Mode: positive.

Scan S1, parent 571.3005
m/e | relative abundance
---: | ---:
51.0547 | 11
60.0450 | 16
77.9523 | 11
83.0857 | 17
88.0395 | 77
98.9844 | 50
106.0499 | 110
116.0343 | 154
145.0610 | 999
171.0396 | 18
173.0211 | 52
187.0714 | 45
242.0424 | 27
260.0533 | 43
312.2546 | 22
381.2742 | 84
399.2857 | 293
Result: Ion formula probably C24H48N2O11P+. Class: Carboxylic acids and derivatives. (p = 0.66). RT 10.8 min.
Peaks: 88.0395 C3H6NO2+; 98.9844 H4O4P+; 106.0499 C3H8NO3+; 116.0343 C4H6NO3+; 145.0610 C5H9N2O3+; 173.0211 C3H10O6P+; 187.0714 C7H11N2O4+; 260.0533 C6H15NO8P+; 381.2742 C21H37N2O4+ (C3H11O7P lost); 399.2857 C21H39N2O5+ (C3H9O6P lost)

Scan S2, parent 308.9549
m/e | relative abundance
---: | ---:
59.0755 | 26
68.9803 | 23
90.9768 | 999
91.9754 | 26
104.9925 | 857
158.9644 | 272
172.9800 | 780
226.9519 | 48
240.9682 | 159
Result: Likely inorganic or metal-containing ion. (p = 0.80). RT 14.0 min.

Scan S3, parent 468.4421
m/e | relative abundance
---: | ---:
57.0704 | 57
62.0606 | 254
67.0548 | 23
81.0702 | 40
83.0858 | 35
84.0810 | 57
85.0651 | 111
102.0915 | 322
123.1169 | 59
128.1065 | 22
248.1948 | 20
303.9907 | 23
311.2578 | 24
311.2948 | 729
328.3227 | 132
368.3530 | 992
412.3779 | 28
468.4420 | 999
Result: Likely CCCCCCCCCCCCCCCCCC(=O)OCCN1C(C)(C)CC(O)CC1(C)C or a close isomer (C29H57NO3, [M+H]+). Class: Fatty Acyls. (p = 0.72). RT 10.8 min.
Peaks: 57.0704 C4H9+; 62.0606 C2H8NO+; 84.0810 C5H10N+; 85.0651 C5H9O+; 102.0915 C5H12NO+; 123.1169 C9H15+; 311.2948 C20H39O2+ (C9H19NO lost); 368.3530 C23H46NO2+ (C6H12O lost); 468.4420 precursor
Ranked candidates for C29H57NO3 [M+H]+: CCCCCCCCCCCCCCCCCC(=O)OCCN1C(C)(C)CC(O)CC1(C)C 0.72; none of these 0.28

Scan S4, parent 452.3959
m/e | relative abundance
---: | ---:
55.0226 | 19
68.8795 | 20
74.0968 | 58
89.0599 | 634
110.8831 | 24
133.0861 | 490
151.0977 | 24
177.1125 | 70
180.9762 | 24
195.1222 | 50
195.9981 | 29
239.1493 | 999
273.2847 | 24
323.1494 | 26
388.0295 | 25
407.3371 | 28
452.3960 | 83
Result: Likely CCCCCCCCCCCCCCOCCOCCOCCOCCOCCO or a close isomer (C24H50O6, [M+NH4]+). Class: Organooxygen compounds. (p = 0.74). RT 11.4 min.
Peaks: 195.1222 C8H19O5+; 239.1493 C10H23O6+; 452.3960 precursor
Ranked candidates for C24H50O6 [M+NH4]+: CCCCCCCCCCCCCCOCCOCCOCCOCCOCCO 0.74; none of these 0.26

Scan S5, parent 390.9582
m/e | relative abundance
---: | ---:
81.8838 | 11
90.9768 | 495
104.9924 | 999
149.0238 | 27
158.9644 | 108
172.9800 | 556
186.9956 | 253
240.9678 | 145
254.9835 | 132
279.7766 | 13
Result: Likely inorganic or metal-containing ion. (p = 0.80). RT 14.0 min.

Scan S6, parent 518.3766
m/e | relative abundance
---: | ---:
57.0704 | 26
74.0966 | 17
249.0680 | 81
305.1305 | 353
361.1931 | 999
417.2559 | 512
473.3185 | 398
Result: Formula candidates: C31H53NO3P+ (100% of fragment height). Neutral losses: C2H7N to 473.3185. RT 12.5 min.

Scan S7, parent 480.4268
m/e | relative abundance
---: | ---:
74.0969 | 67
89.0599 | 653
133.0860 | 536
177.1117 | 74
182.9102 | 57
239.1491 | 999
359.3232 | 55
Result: Tentatively 2-[2-[2-[2-(2-hexadecoxyethoxy)ethoxy]ethoxy]ethoxy]ethanol, CCCCCCCCCCCCCCCCOCCOCCOCCOCCOCCO or a related isomer (C26H54O6, [M+NH4]+). Class: Organooxygen compounds. (p = 0.55). RT 11.9 min.
Peaks: 239.1491 C10H23O6+
Ranked candidates for C26H54O6 [M+NH4]+: 2-[2-[2-[2-(2-hexadecoxyethoxy)ethoxy]ethoxy]ethoxy]ethanol, CCCCCCCCCCCCCCCCOCCOCCOCCOCCOCCO 0.55; CCCCCCCCCCCCCCC(C)OCCOCCOCCOCCOCCO (in silico) 0.04; none of these 0.41

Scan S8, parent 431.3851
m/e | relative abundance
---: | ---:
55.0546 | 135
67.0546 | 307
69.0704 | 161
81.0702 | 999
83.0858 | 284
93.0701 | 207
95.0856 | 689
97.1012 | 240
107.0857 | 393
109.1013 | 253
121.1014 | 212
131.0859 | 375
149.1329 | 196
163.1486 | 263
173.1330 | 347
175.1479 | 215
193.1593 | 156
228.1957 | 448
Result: Formula candidates: C24H51N2O4+ (100% of fragment height). Under C24H51N2O4+: assigned ions: 228.1957 C13H26NO2+, 193.1593 C13H21O+, 175.1479 C13H19+, 173.1330 C13H17+, 163.1486 C12H19+, 149.1329 C11H17+, 131.0859 C10H11+, 121.1014 C9H13+, 109.1013 C8H13+, 107.0857 C8H11+, 97.1012 C7H13+, 95.0856 C7H11+, 93.0701 C7H9+, 83.0858 C6H11+, 81.0702 C6H9+, 69.0704 C5H9+, 67.0546 C5H7+, 55.0546 C4H7+. RT 12.0 min.

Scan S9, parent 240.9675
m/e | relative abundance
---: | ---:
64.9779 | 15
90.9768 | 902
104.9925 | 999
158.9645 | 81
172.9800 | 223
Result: Probably not a sample metabolite as such: salt cluster ion, C4H5O6Na4+. (p = 0.97). RT 14.0 min.

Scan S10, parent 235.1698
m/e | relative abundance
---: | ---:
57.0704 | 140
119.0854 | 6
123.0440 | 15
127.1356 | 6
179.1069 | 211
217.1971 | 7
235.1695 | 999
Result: [M+H]+ of C15H22O2, probably 3,5-Ditert-butyl-4-hydroxybenzaldehyde, CC(C)(C)c1cc(C=O)cc(C(C)(C)C)c1O. (p = 0.88). RT 11.0 min.
Peaks: 57.0704 C4H9+ (piece *C(C)(C)C); 123.0440 C7H7O2+ (C8H16 lost); 179.1069 C11H15O2+ (piece *c1cc(C=O)cc(C(C)(C)C)c1O); 235.1695 precursor
Ranked candidates for C15H22O2 [M+H]+: 3,5-Ditert-butyl-4-hydroxybenzaldehyde, CC(C)(C)c1cc(C=O)cc(C(C)(C)C)c1O 0.88; 3,5-Di-tert-butylsalicylaldehyde, CC(C)(C)c1cc(C=O)c(O)c(C(C)(C)C)c1 0.06; none of these 0.06

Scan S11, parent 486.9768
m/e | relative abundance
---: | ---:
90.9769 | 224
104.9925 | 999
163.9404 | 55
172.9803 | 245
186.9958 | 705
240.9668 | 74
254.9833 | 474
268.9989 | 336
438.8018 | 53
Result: Probably not a sample metabolite as such: salt cluster ion, C10H12O10F3Na6+. (p = 0.77). RT 14.0 min.

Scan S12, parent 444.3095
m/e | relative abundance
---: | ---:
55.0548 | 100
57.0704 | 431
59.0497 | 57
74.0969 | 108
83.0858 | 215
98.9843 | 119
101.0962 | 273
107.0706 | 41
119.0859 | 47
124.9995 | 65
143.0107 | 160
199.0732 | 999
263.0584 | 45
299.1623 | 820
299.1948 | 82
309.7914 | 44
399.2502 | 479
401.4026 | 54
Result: C20H47NO7P+; most likely C20H43O7P as [M+NH4]+. No structure assigned. (p = 0.88). RT 11.1 min.
Peaks: 55.0548 C4H7+; 57.0704 C4H9+; 59.0497 C3H7O+; 83.0858 C6H11+; 98.9843 H4O4P+; 101.0962 C6H13O+; 107.0706 C4H11O3+; 119.0859 C9H11+; 124.9995 C2H6O4P+; 143.0107 C2H8O5P+; 199.0732 C6H16O5P+; 299.1623 C12H28O6P+ (C8H19NO lost); 399.2502 C18H40O7P+ (C2H7N lost)

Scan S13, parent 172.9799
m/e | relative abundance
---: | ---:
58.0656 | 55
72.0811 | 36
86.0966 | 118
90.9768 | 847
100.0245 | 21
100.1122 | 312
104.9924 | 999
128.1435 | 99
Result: Probably not a sample metabolite as such: salt cluster ion, C3H4O4Na3+. (p = 0.97). RT 14.0 min.

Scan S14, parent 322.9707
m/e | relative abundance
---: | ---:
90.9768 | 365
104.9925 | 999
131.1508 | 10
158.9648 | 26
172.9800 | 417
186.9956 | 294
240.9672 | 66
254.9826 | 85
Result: Probably not a sample metabolite as such: salt cluster ion, C6H8O8Na5+. (p = 0.82). RT 14.0 min.

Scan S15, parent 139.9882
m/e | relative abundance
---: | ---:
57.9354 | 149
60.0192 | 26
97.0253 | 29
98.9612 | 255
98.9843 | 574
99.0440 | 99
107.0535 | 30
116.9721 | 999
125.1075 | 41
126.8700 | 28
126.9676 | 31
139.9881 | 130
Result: Likely inorganic or metal-containing ion. (p = 0.80). RT 10.8 min.

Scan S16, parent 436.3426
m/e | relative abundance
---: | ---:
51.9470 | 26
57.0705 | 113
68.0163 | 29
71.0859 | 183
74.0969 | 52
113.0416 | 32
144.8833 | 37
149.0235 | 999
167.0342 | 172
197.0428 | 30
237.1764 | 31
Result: C26H46NO4+; most likely C26H42O4 as [M+NH4]+. No structure assigned. Class: Benzene and substituted derivatives. (p = 0.92). RT 12.5 min.
Peaks: 57.0705 C4H9+; 71.0859 C5H11+; 149.0235 C8H5O3+; 167.0342 C8H7O4+
Ranked candidates for C26H42O4 [M+NH4]+: Dinonyl phthalate, CCCCCCCCCOC(=O)c1ccccc1C(=O)OCCCCCCCCC 0.11; Octyl decyl phthalate, CCCCCCCCCCOC(=O)c1ccccc1C(=O)OCCCCCCCC 0.05; 1-O-heptyl 2-O-undecyl benzene-1,2-dicarboxylate, CCCCCCCCCCCOC(=O)c1ccccc1C(=O)OCCCCCCC 0.04; bis(2-ethylheptyl) benzene-1,2-dicarboxylate, CCCCCC(CC)COC(=O)c1ccccc1C(=O)OCC(CC)CCCCC 0.03; none of these 0.77

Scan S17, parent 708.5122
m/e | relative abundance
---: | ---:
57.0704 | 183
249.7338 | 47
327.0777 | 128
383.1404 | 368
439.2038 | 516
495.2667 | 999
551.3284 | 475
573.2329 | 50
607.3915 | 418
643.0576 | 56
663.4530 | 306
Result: Formula candidates: C44H71NO4P+ (88% of fragment height). Neutral losses: C2H7N to 663.4530. RT 12.7 min.

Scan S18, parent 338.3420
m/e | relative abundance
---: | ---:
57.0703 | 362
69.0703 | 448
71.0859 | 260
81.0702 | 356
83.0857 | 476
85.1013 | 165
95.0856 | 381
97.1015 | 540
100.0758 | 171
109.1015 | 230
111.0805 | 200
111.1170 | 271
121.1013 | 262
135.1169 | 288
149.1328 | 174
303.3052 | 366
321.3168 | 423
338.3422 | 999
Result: C22H44NO+; most likely C22H43NO as [M+H]+. No structure assigned. Class: Fatty Acyls. (p = 0.94). RT 12.8 min.
Peaks: 57.0703 C4H9+; 69.0703 C5H9+; 71.0859 C5H11+; 81.0702 C6H9+; 83.0857 C6H11+; 85.1013 C6H13+; 95.0856 C7H11+; 97.1015 C7H13+; 100.0758 C5H10NO+; 109.1015 C8H13+; 111.0805 C7H11O+; 111.1170 C8H15+; 121.1013 C9H13+; 135.1169 C10H15+; 149.1328 C11H17+ (C11H27NO lost); 303.3052 C22H39+ (H2O + NH3 lost); 338.3422 precursor

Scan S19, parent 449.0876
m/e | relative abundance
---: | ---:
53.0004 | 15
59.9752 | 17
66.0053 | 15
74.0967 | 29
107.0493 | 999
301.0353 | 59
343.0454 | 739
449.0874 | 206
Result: Formula candidates: C24H17O9+ (79% of fragment height). Under C24H17O9+: fragments: 343.0454 C17H11O8+, 301.0353 C15H9O7+, 107.0493 C7H7O+. RT 11.1 min.

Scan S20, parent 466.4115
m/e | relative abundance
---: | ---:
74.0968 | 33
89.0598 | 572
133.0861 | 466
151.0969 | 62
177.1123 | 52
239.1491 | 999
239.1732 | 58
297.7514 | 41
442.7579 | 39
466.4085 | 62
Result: C25H56NO6+; most likely C25H52O6 as [M+NH4]+. No structure assigned. (p = 0.89). RT 11.6 min.
Peaks: 151.0969 C6H15O4+; 239.1491 C10H23O6+; 466.4085 precursor
Ranked candidates for C25H52O6 [M+NH4]+: CCCCCCCCCCCCCCCOCCOCCOCCOCCOCCO 0.29; CCCCCCCCCCCCCC(C)OCCOCCOCCOCCOCCO (in silico) 0.06; none of these 0.65

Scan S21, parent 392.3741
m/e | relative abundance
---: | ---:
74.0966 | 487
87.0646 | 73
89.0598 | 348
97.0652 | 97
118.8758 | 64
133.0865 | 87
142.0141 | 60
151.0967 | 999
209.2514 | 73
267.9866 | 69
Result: Ion formula probably C22H50NO4+. The call may need more than this one scan. (p = 0.51). RT 11.9 min.
Peaks: 97.0652 C6H9O+; 151.0967 C6H15O4+

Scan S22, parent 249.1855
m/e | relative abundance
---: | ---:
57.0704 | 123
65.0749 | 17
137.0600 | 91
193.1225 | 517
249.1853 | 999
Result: [M+H]+ of C16H24O2, probably 3',5'-Bis(tert-butyl)-4'-hydroxyacetophenone, CC(=O)c1cc(C(C)(C)C)c(O)c(C(C)(C)C)c1. (p = 0.76). RT 11.0 min.
Peaks: 57.0704 C4H9+ (piece *C(C)(C)C); 137.0600 C8H9O2+ (C8H16 lost); 193.1225 C12H17O2+ (piece *c1cc(C(C)=O)cc(C(C)(C)C)c1O); 249.1853 precursor
Ranked candidates for C16H24O2 [M+H]+: 3',5'-Bis(tert-butyl)-4'-hydroxyacetophenone, CC(=O)c1cc(C(C)(C)C)c(O)c(C(C)(C)C)c1 0.76; 1-(3,5-ditert-butyl-2-hydroxyphenyl)ethanone, CC(=O)c1cc(C(C)(C)C)cc(C(C)(C)C)c1O 0.03; 7-tert-butyl-2,2,8-trimethyl-3,4-dihydrochromen-6-ol, Cc1c2c(cc(O)c1C(C)(C)C)CCC(C)(C)O2 0.03; none of these 0.18

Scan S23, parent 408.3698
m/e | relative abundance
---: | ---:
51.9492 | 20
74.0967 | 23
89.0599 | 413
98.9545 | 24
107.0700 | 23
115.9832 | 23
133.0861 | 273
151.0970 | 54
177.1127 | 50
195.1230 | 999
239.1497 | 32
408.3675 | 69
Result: C22H50NO5+; most likely C22H46O5 as [M+NH4]+. No structure assigned. Class: Organooxygen compounds. (p = 0.84). RT 11.4 min.
Peaks: 151.0970 C6H15O4+; 195.1230 C8H19O5+; 408.3675 precursor
Ranked candidates for C22H46O5 [M+NH4]+: 2-[2-[2-(2-tetradecoxyethoxy)ethoxy]ethoxy]ethanol, CCCCCCCCCCCCCCOCCOCCOCCOCCO 0.30; CCCCCCCCCCCCC(C)OCCOCCOCCOCCO (in silico) 0.03; none of these 0.67

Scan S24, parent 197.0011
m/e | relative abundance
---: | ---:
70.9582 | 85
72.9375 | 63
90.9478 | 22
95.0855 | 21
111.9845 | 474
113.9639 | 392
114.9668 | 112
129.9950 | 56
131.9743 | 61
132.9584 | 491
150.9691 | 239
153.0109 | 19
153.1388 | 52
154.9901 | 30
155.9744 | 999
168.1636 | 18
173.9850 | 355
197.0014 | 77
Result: Likely inorganic or metal-containing ion. (p = 0.80). RT 11.2 min.

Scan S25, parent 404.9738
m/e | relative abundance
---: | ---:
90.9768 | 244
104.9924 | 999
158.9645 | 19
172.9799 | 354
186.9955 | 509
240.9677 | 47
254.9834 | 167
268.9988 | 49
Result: Probably not a sample metabolite as such: salt cluster ion, C8H9O8F3Na5+. (p = 0.94). RT 14.0 min.

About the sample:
Sample origin: Adlercreutzia equolifaciens
Acquired on: Q Exactive
Time: 120 h
Medium: PBS 1x enriched with chemical compounds
Setting: anaerobic
Material: bacterial culture
Method: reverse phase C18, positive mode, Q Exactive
Extract: methanol-water 1:1
Project: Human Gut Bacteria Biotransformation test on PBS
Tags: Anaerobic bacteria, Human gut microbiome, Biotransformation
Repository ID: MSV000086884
